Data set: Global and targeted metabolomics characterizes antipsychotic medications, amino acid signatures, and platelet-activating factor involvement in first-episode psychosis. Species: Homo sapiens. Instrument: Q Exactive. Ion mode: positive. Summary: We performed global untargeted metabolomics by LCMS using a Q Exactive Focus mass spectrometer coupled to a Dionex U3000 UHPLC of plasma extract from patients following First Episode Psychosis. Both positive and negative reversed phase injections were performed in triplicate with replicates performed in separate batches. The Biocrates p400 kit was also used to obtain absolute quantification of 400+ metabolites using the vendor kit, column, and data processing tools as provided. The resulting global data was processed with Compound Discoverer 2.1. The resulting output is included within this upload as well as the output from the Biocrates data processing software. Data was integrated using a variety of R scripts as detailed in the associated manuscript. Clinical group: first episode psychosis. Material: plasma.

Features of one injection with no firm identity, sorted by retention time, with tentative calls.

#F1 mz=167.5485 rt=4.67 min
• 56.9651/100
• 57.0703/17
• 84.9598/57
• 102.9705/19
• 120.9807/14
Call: Likely inorganic or metal-containing ion.

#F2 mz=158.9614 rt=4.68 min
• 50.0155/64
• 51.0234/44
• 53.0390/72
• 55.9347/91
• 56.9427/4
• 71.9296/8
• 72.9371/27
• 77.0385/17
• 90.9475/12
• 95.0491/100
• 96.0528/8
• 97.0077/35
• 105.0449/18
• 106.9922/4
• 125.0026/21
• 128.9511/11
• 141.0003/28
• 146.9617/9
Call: Reads as iron adduct ion (FeC3H5NO3+).

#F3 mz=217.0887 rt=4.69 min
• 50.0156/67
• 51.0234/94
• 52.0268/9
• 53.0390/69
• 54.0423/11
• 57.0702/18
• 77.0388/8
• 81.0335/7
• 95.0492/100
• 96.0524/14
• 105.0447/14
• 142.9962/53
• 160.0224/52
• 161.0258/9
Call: Candidate ion formulas, none certain: C10H17O3S+ (score 0.16, explains 55%). By mass alone: 95.0492 C6H7O+, 81.0335 C5H5O+, 57.0702 C4H9+, 53.0390 C4H5+, 51.0234 C4H3+.

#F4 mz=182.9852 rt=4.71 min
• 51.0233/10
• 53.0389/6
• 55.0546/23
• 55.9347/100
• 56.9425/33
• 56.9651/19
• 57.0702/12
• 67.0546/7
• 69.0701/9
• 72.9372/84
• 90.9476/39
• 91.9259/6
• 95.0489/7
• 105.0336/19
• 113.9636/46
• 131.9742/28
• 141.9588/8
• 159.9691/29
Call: Likely inorganic or metal-containing ion.

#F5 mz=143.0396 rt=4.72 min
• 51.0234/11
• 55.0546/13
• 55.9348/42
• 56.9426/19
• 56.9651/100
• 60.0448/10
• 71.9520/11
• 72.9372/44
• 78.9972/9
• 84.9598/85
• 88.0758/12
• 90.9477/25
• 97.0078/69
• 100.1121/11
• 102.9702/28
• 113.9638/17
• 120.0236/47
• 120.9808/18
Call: Not annotated.

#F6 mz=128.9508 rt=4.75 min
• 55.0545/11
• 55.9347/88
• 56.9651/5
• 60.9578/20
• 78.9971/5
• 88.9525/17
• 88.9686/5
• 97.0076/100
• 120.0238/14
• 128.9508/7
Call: Reads as iron adduct ion (FeC2H3NO2+).

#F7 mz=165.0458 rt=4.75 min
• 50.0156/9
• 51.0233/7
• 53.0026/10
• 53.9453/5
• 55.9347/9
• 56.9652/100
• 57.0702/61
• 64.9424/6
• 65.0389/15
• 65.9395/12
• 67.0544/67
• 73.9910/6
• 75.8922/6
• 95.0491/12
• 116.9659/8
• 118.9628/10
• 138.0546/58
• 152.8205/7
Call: By mass alone: 65.0389 C5H5+, 51.0233 C4H3+.

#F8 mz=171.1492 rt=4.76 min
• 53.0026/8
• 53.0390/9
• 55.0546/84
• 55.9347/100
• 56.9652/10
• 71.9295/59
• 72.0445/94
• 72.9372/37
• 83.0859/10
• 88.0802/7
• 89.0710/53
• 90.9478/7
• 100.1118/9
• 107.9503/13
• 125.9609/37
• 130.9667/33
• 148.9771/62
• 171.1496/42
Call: Likely formula C9H18N2O ([M+H]+, ion C9H19N2O+). Some main peaks are unassigned, so the spectrum may be mixed.

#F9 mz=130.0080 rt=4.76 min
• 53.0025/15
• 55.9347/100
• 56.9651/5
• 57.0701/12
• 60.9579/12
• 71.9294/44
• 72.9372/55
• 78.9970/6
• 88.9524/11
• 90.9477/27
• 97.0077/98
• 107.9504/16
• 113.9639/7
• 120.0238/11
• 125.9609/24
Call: Likely inorganic or metal-containing ion.

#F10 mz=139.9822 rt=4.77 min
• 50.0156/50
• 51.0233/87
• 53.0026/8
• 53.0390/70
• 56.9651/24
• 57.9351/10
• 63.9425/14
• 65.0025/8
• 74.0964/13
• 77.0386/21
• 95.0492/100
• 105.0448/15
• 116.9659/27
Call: Unknown.

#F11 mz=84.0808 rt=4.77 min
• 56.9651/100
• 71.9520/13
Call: Composition C5H10N+; not identified further. A better scan would help confirm this. Some main peaks are unassigned, so the spectrum may be mixed.

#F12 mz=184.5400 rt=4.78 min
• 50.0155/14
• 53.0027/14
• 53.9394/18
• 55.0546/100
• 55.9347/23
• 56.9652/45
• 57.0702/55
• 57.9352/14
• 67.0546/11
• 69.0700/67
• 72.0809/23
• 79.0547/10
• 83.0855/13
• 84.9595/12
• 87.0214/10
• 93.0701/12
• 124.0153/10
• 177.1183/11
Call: No confident match or formula.

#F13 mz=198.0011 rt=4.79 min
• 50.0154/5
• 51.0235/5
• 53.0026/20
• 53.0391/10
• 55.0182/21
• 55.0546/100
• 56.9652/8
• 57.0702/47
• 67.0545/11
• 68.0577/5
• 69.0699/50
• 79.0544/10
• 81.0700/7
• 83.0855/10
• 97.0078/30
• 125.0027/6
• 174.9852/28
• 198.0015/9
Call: Unknown.

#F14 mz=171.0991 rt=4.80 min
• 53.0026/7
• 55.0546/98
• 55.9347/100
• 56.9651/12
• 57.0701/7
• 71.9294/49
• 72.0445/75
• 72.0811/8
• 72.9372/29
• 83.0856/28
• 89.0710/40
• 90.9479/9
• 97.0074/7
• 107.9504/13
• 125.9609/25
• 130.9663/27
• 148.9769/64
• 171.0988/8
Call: By mass alone: 57.0701 C4H9+.

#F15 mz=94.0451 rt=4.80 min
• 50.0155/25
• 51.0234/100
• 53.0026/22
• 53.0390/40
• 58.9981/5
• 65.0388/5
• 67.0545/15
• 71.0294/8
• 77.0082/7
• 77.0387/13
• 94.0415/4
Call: No annotation.

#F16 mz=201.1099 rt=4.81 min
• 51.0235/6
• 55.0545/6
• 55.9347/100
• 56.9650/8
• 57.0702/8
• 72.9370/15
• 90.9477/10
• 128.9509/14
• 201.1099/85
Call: Likely inorganic or metal-containing ion.

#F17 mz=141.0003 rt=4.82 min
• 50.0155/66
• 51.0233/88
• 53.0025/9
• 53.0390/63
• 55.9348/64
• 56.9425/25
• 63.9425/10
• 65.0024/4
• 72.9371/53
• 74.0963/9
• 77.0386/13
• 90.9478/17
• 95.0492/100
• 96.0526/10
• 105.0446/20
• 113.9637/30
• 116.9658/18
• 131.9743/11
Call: Composition C6H5O2S+; not identified further. Some main peaks are unassigned, so the spectrum may be mixed.

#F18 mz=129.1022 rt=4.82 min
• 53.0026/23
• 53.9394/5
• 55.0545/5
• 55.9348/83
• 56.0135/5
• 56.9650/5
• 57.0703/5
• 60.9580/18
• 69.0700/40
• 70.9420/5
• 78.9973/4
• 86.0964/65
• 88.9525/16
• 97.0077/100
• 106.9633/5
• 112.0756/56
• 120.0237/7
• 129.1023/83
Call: Likely formula C6H12N2O ([M+H]+, ion C6H13N2O+).

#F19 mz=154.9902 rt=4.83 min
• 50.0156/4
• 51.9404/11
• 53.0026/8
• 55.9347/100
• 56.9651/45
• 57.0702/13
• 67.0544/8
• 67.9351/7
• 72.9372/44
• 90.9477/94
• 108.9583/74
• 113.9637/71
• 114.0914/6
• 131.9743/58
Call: Likely inorganic or metal-containing ion.

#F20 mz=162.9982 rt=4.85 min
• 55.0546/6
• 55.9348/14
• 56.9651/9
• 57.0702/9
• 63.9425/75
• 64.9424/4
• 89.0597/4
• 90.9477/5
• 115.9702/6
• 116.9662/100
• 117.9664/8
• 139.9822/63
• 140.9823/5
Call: Likely inorganic or metal-containing ion.

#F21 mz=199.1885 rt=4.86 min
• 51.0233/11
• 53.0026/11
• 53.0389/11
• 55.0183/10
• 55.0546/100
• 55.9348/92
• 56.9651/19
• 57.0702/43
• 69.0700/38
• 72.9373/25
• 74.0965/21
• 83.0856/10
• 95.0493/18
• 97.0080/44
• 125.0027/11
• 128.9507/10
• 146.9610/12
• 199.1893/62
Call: By mass alone: 74.0965 C4H12N+.

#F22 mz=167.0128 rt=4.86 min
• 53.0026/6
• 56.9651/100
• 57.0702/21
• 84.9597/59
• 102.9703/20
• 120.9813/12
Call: Likely inorganic or metal-containing ion.

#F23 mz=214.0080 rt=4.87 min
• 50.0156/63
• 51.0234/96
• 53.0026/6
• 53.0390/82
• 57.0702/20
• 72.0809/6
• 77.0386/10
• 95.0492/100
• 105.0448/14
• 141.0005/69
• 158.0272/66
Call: Candidate ion formulas, none certain: C9H9ClNOS+ (score 0.36, explains 74%); C8H9NO2PS+ (score 0.11, explains 82%).

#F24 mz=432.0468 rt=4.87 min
• 256.0150/100 "C9H8Cl2N5+"
• 257.0176/13
• 432.0468/33 "C15H16Cl2N5O6+ precursor"
Call: Tentative composition C15H16Cl2N5O6+.

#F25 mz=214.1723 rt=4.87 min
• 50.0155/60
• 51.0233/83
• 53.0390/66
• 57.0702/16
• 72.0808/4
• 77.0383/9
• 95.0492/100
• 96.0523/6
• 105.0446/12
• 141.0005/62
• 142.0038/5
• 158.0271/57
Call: No annotation.
